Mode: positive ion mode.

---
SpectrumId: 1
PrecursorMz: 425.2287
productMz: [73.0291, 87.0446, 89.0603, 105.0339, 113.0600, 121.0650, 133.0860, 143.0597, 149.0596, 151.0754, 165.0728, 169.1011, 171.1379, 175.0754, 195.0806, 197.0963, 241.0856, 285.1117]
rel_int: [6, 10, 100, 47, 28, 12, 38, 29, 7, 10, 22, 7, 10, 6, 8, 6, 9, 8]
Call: Small ions: 113.0600 C6H9O2+, 89.0603 C4H9O2+, 87.0446 C4H7O2+, 73.0291 C3H5O2+. Commonly read as 89.0603 (polyethylene glycol unit), though other structures fit. RT = 731 s

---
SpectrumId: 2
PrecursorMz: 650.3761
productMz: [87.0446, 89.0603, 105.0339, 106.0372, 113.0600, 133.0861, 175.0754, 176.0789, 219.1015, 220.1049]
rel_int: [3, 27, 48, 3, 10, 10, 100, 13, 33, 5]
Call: Small ions: 113.0600 C6H9O2+, 89.0603 C4H9O2+. Commonly read as 89.0603 (polyethylene glycol unit), though other structures fit. RT = 734 s

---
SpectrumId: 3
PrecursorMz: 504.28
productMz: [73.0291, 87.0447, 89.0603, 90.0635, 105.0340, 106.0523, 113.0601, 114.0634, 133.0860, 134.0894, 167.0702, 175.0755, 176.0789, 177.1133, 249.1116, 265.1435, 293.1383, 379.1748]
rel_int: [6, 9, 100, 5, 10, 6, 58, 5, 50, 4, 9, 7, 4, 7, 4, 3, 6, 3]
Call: Small ions: 113.0601 C6H9O2+, 89.0603 C4H9O2+, 87.0447 C4H7O2+, 73.0291 C3H5O2+. Commonly read as 89.0603 (polyethylene glycol unit), though other structures fit. RT = 734 s

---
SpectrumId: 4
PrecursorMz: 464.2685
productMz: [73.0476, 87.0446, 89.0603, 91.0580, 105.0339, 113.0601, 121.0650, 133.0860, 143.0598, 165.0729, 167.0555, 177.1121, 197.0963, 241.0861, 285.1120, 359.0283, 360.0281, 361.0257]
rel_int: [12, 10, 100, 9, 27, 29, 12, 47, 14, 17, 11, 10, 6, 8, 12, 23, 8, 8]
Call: Small ions: 113.0601 C6H9O2+, 89.0603 C4H9O2+, 87.0446 C4H7O2+. Commonly read as 89.0603 (polyethylene glycol unit), though other structures fit. RT = 733 s

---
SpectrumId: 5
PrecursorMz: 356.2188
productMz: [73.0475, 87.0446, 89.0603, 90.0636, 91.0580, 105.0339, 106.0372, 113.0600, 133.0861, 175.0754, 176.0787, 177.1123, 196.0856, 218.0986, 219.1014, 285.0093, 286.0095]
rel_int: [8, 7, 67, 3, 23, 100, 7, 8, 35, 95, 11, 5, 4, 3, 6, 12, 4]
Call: Small ions: 113.0600 C6H9O2+, 89.0603 C4H9O2+, 87.0446 C4H7O2+. Commonly read as 89.0603 (polyethylene glycol unit), though other structures fit. RT = 734 s

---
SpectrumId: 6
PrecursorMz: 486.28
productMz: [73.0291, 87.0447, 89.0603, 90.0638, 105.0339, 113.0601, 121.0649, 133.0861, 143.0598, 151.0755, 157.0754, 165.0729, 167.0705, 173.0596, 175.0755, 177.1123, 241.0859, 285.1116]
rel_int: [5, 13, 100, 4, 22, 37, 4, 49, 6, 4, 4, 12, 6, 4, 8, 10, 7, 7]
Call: Small ions: 113.0601 C6H9O2+, 89.0603 C4H9O2+, 87.0447 C4H7O2+, 73.0291 C3H5O2+. Commonly read as 89.0603 (polyethylene glycol unit), though other structures fit. RT = 733 s

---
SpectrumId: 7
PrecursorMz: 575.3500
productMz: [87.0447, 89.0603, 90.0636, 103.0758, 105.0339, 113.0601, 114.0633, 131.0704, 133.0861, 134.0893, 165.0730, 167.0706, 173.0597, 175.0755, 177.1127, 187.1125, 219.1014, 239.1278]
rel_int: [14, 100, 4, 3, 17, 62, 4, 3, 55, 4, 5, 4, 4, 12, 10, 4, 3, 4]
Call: Small ions: 113.0601 C6H9O2+, 89.0603 C4H9O2+, 87.0447 C4H7O2+. Commonly read as 89.0603 (polyethylene glycol unit), though other structures fit. RT = 734 s

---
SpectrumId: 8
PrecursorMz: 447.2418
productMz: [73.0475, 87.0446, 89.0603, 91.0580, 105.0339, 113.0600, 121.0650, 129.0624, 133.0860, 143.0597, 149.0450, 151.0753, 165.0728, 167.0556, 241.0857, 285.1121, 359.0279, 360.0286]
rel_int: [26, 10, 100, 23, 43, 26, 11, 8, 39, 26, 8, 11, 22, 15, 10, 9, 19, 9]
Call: Small ions: 113.0600 C6H9O2+, 89.0603 C4H9O2+, 87.0446 C4H7O2+. Commonly read as 89.0603 (polyethylene glycol unit), though other structures fit. RT = 735 s

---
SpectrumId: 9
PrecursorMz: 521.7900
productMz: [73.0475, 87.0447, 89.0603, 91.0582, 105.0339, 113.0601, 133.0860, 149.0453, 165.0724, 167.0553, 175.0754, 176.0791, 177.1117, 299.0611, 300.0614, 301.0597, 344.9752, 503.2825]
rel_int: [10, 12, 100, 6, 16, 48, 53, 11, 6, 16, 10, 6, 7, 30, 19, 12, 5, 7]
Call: Small ions: 149.0453 C5H9O5+, 113.0601 C6H9O2+, 89.0603 C4H9O2+, 87.0447 C4H7O2+. Commonly read as 89.0603 (polyethylene glycol unit), though other structures fit. RT = 732 s

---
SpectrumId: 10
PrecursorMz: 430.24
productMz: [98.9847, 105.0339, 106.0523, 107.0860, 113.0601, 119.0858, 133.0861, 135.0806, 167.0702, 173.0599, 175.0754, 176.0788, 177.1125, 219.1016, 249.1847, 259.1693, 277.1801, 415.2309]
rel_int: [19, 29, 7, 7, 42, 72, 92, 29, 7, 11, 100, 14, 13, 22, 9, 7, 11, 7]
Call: Small ions: 119.0858 C9H11+, 113.0601 C6H9O2+, 107.0860 C8H11+. RT = 730 s

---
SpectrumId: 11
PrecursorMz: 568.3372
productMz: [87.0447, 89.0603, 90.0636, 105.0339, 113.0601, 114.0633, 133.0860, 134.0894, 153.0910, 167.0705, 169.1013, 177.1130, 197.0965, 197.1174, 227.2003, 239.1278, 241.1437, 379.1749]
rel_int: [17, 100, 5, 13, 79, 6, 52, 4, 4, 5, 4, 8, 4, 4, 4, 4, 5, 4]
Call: Small ions: 113.0601 C6H9O2+, 89.0603 C4H9O2+, 87.0447 C4H7O2+. Commonly read as 89.0603 (polyethylene glycol unit), though other structures fit. RT = 734 s

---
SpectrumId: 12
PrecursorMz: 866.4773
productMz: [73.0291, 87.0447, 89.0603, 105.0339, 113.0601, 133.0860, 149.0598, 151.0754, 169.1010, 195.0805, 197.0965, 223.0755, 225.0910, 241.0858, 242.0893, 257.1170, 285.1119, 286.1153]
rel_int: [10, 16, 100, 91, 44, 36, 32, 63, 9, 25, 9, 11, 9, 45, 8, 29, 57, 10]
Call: Small ions: 113.0601 C6H9O2+, 89.0603 C4H9O2+, 87.0447 C4H7O2+, 73.0291 C3H5O2+. Commonly read as 89.0603 (polyethylene glycol unit), though other structures fit. RT = 732 s

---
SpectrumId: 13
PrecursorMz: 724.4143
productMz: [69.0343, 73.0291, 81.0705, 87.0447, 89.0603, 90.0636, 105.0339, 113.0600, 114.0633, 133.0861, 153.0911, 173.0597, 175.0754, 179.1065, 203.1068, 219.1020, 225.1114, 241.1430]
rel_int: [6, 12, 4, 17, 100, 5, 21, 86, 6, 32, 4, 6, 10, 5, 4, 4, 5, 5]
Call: Small ions: 113.0600 C6H9O2+, 89.0603 C4H9O2+, 87.0447 C4H7O2+, 73.0291 C3H5O2+, 69.0343 C4H5O+. Commonly read as 89.0603 (polyethylene glycol unit), though other structures fit. RT = 731 s

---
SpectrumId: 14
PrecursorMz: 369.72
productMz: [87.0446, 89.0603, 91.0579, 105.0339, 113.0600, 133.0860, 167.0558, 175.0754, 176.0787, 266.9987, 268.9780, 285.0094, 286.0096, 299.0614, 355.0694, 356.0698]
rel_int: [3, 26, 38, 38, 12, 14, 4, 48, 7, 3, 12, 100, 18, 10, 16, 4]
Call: Reads as siloxane background ion. RT = 736 s

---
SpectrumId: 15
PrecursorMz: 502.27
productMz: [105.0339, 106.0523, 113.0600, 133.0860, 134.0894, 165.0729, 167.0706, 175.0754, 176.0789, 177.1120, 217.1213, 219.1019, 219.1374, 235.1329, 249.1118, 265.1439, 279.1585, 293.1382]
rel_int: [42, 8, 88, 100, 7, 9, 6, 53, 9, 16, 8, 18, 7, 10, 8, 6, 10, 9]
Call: Small ions: 113.0600 C6H9O2+. RT = 736 s

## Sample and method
Source: Theonella swinhoei
Instrument: Q Exactive
Study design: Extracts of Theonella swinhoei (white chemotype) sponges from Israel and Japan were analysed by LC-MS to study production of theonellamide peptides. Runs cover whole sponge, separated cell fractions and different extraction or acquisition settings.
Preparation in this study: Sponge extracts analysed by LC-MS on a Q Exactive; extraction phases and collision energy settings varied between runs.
Project: Theonella swinhoei (white chemotype)
Accession: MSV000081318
